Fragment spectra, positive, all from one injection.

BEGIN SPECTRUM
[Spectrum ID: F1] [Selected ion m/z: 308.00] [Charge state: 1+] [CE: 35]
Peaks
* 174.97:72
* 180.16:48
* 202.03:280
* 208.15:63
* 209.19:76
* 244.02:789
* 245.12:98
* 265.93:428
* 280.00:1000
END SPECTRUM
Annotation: Reads as inorganic or metal-containing ion. A better scan would help confirm this. tR 296 s.

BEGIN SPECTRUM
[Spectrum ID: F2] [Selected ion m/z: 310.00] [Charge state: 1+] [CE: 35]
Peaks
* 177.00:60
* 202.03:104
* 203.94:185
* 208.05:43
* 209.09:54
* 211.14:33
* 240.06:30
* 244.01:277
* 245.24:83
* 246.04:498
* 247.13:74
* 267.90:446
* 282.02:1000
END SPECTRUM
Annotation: Reads as inorganic or metal-containing ion. A better scan would help confirm this. tR 296 s.

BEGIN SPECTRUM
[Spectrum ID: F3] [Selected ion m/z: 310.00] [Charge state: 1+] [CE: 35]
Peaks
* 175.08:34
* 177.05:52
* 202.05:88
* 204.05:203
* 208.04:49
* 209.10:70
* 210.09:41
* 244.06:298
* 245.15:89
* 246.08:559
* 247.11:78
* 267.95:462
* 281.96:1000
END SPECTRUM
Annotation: Reads as inorganic or metal-containing ion. A better scan would help confirm this. tR 298 s.

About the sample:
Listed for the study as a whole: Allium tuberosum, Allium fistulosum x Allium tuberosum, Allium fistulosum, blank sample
Instrument: LTQ-FT (Thermo Fisher Scientific)
Run details: cultivar: Kinumidori; organism: Allium tuberosum; tissue: leaf
Data set: Comaparaive metabolite analysis of three Allium species
